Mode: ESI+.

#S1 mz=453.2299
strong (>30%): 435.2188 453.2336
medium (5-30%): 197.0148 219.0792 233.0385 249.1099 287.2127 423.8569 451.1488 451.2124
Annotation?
Neutral losses: H2O to 435.2188. Candidate ion formulas, none certain: C25H30FN4O3+ (score 0.20, explains 56%). Observed at 2.3 min.

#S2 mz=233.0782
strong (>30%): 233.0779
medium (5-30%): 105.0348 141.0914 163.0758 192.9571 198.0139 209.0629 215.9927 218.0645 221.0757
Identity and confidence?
Composition C11H14NaO4+; not identified further. Another ion of the same compound would help confirm this. Observed at 1.7 min.

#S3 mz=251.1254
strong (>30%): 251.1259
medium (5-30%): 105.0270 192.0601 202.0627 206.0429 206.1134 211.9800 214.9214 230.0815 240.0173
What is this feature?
Ion formula probably C12H20NaO4+. A better scan would help confirm this. Observed at 1.9 min.

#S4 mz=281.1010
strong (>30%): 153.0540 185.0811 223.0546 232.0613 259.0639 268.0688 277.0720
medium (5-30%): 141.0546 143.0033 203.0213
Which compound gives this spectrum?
Ion formula probably C14H17O6+. May be an in-source fragment. Much of the strong signal is not assigned to this ion. Observed at 2.1 min.

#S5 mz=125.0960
strong (>30%): 107.0853 [C8H11+ loss of H2O] 125.0952 [C8H13O+ precursor]
medium (5-30%): 79.0549 [C6H7+ loss of C2H6O] 81.0713 83.0421 84.0562 84.9593 97.0643 [C6H9O+ loss of C2H4] 119.0597
Which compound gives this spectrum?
Ion C8H13O+, likely [M+H]+ of C8H12O; structure open. Observed at 2.4 min.

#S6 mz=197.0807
strong (>30%): 125.0604 [C7H9O2+ loss of C3H4O2] 151.0381 [C8H7O3+ loss of C2H6O] 197.0800 [C10H13O4+ precursor]
medium (5-30%): 93.0712 105.0330 [C7H5O+ loss of C3H8O3] 139.0847 141.0570 145.0322 152.0413 179.0666
Which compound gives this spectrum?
Ion C10H13O4+, likely [M+H]+ of C10H12O4; structure open. Observed at 2.0 min.

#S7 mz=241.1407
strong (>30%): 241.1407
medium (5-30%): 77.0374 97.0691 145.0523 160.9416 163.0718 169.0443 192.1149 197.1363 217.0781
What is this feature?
Ion formula probably C11H22NaO4+. A better scan would help confirm this. Observed at 2.2 min.

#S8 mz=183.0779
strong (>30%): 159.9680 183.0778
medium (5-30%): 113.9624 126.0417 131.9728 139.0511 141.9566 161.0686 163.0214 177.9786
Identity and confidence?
Ion formula probably C6H16O4P+. This spectrum alone may not be enough to confirm it. Much of the strong signal is not assigned to this ion. Observed at 2.1 min.

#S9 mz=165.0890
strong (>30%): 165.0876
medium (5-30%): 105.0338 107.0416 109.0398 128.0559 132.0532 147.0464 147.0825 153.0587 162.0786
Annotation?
Composition C8H14NaO2+; not identified further. A better scan would help confirm this. Observed at 2.4 min.

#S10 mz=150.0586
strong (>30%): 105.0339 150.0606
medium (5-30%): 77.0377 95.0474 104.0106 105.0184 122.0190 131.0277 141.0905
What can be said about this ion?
No annotation. Observed at 1.2 min.

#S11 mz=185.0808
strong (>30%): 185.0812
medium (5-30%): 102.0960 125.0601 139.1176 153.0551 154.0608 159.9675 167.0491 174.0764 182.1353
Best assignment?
Composition C9H13O4+; not identified further. Observed at 1.9 min.

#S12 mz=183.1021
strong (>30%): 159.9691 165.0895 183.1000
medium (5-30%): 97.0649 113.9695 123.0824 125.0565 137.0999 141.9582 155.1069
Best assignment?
Composition C10H15O3+; not identified further. A better scan would help confirm this. Observed at 1.5 min.

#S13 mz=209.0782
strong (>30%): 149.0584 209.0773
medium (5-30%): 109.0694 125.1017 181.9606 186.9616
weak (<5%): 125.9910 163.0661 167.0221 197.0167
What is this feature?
Ion formula probably C9H14NaO4+. A better scan would help confirm this. Observed at 2.0 min.

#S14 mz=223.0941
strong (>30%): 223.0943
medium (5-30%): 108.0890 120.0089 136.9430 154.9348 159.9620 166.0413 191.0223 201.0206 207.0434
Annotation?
Ion formula probably C10H16NaO4+. A better scan would help confirm this. Observed at 1.4 min.

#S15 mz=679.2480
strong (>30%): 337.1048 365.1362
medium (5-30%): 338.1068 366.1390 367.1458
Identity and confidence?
Ion formula probably C35H35N8O5S+. A better scan would help confirm this. Observed at 1.9 min.
Structure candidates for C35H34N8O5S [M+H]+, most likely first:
  [C-]#[N+]C(=Cc1cc2c(s1)-c1ccc(N(C)CCOC(=O)NCc3ccc(COc4nc(N)nc5nc[nH]c45)cc3)cc1C2(C)C)C(=O)OC (0.19)
  COC(=O)C(C#N)=Cc1cc2c(s1)-c1ccc(N(C)CCOC(=O)NCc3ccc(COc4nc(N)nc5nc[nH]c45)cc3)cc1C2(C)C (0.10)
  other (0.71)

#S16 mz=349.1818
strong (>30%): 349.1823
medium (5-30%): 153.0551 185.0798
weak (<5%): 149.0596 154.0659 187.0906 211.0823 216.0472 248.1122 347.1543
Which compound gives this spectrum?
Ion formula probably C14H30NaO8+. Another ion of the same compound would help confirm this. Observed at 2.1 min.

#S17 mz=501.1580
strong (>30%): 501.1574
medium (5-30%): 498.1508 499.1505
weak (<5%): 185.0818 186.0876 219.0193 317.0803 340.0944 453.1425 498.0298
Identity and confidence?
Ion formula probably C20H30NaO13+. A better scan would help confirm this. Observed at 2.1 min.

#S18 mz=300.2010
strong (>30%): 89.0598 [C4H9O2+] 133.0854 [C6H13O3+] 283.1760 [C12H27O7+ loss of NH3]
medium (5-30%): 97.0953 137.0641 177.1108 221.1345 256.0479 259.9797 284.1863
Which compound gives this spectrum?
[M+NH4]+ of C12H26O7; best candidate, uncertain: Hexaethylene glycol, OCCOCCOCCOCCOCCOCCO. Observed at 1.8 min.
Structure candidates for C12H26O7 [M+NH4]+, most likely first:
  Hexaethylene glycol, OCCOCCOCCOCCOCCOCCO (0.58)
  other (0.42)

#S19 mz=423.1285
strong (>30%): 139.0382 [C7H7O3+] 291.0844 [C15H15O6+]
medium (5-30%): 123.0433 [C7H7O2+] 165.0453 166.0564 207.0626 267.1364 [C18H19O2+] 291.0174 292.0900 409.4732
Annotation?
[M+H]+ of C20H22O10; a weak lead is Oc1ccc(C2Oc3cc(OC4OCC(O)C(O)C4O)cc(O)c3CC2O)cc1O or something close to it. Likely class: Flavonoids. Observed at 1.3 min.
Structure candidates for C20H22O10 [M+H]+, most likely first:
  Oc1ccc(C2Oc3cc(OC4OCC(O)C(O)C4O)cc(O)c3CC2O)cc1O (0.22)
  OCC1OC(Oc2cc(O)c3c(c2)OC(c2ccc(O)c(O)c2)C(O)C3)C(O)C1O (0.13)
  other (0.65)

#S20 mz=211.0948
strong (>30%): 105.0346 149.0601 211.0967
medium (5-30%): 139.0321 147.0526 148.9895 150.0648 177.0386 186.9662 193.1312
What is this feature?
Ion formula probably C9H16NaO4+. A better scan would help confirm this. Observed at 1.8 min.

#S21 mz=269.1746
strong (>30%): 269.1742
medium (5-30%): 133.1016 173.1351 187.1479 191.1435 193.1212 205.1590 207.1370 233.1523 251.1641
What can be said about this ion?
Composition C15H25O4+; not identified further. Observed at 2.2 min.

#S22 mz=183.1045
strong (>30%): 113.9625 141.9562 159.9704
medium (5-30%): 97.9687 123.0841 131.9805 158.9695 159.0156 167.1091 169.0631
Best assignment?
Reads as inorganic or metal-containing ion. A better scan would help confirm this. Observed at 1.5 min.

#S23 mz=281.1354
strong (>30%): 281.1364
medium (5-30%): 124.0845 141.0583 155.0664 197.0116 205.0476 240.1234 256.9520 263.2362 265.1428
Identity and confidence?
No annotation. Observed at 2.3 min.

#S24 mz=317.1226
strong (>30%): 149.0591 [C9H9O2+]
medium (5-30%): 105.0326 [C7H5O+] 150.0628 182.0582 194.0570 197.0816 [C10H13O4+] 209.0801 [C11H13O4+] 227.0945 263.0907 [C14H15O5+ loss of 3 H2O] 281.1015 [C14H17O6+ loss of 2 H2O]
What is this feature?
Ion formula probably C14H21O8+. May be an in-source fragment. Observed at 2.0 min.

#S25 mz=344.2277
strong (>30%): 89.0597 [C4H9O2+] 133.0860 [C6H13O3+] 163.0740 327.2009 [C14H31O8+ loss of NH3]
medium (5-30%): 105.0321 164.0778 177.1113 [C8H17O4+] 328.2063
weak (<5%): 90.0647 185.0811 [C9H13O4+]
Best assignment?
[M+NH4]+ of C14H30O8; best candidate, uncertain: heptaethylene glycol, OCCOCCOCCOCCOCCOCCOCCO. A better scan would help confirm this. Observed at 2.1 min.
Structure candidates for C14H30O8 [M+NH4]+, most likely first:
  heptaethylene glycol, OCCOCCOCCOCCOCCOCCOCCO (0.52)
  other (0.48)

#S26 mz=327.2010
strong (>30%): 89.0590 [C4H9O2+] 133.0851 [C6H13O3+] 327.2025 [C14H31O8+ precursor]
medium (5-30%): 177.1116 [C8H17O4+] 221.1443 239.1490 [C10H23O6+ loss of C4H8O2] 239.9185 276.0815 283.1804 325.1224
Identity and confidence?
[M+H]+ of C14H30O8; best candidate, uncertain: heptaethylene glycol, OCCOCCOCCOCCOCCOCCOCCO. A better scan would help confirm this. Observed at 2.1 min.
Structure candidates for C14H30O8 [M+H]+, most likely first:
  heptaethylene glycol, OCCOCCOCCOCCOCCOCCOCCO (0.54)
  CCOC(O)COCCOCCOCCOCCOCCO (0.04)
  other (0.42)

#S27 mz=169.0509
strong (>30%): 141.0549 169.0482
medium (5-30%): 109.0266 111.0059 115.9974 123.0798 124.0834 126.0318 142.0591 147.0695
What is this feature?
Neutral losses: CO to 141.0549. Fragments with one fitting formula: 141.0549 C7H9O3+. Observed at 1.6 min.

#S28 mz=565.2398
strong (>30%): 251.1246 [C12H20NaO4+]
medium (5-30%): 252.1266 337.1032 [C18H18NaO5+]
Best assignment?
Ion formula probably C30H38NaO9+. A better scan would help confirm this. Observed at 2.1 min.
Structure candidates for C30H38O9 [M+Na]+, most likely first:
  7-Deacetoxy-7-Oxokhivorin, CC(=O)OC1CC(OC(C)=O)C2(C)C(CC(=O)C3(C)C2CCC2(C)C(c4ccoc4)OC(=O)C4OC423)C1(C)C (0.16)
  other (0.84)

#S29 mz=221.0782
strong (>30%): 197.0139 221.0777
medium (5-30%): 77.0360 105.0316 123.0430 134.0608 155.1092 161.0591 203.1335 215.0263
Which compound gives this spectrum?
Ion formula probably C10H14NaO4+. A better scan would help confirm this. Observed at 1.9 min.

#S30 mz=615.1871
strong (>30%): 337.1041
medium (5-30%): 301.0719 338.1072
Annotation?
Candidate ion formulas, none certain: C22H35N2O18+ (score 0.09, explains 88%). Observed at 2.2 min.

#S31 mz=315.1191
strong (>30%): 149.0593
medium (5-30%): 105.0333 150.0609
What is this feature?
Candidate ion formulas, none certain: C13H19N2O7+ (score 0.32, explains 78%). Observed at 1.4 min.

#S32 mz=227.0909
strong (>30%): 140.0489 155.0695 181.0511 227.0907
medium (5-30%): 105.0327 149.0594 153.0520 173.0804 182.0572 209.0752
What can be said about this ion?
Ion formula probably C11H15O5+. Observed at 2.2 min.

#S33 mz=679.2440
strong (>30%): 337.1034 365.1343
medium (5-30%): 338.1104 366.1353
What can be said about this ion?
Ion C35H35N8O5S+, likely [M+H]+ of C35H34N8O5S; structure open. A better scan would help confirm this. Observed at 1.5 min.
Structure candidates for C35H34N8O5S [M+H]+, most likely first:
  [C-]#[N+]C(=Cc1cc2c(s1)-c1ccc(N(C)CCOC(=O)NCc3ccc(COc4nc(N)nc5nc[nH]c45)cc3)cc1C2(C)C)C(=O)OC (0.22)
  COC(=O)C(C#N)=Cc1cc2c(s1)-c1ccc(N(C)CCOC(=O)NCc3ccc(COc4nc(N)nc5nc[nH]c45)cc3)cc1C2(C)C (0.08)
  other (0.70)

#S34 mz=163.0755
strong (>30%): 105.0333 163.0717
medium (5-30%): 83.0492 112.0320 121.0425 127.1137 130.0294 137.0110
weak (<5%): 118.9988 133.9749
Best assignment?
Fragments with one fitting formula: 83.0492 C5H7O+. Candidate ion formulas, none certain: C10H11O2+ (score 0.40, explains 35%). Observed at 1.4 min.

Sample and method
Organism: Homo sapiens
Mass spectrometer: maXis
Study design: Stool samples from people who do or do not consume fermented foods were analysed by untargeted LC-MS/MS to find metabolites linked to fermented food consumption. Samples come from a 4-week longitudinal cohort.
Material: feces
Project: Danone fermentation study
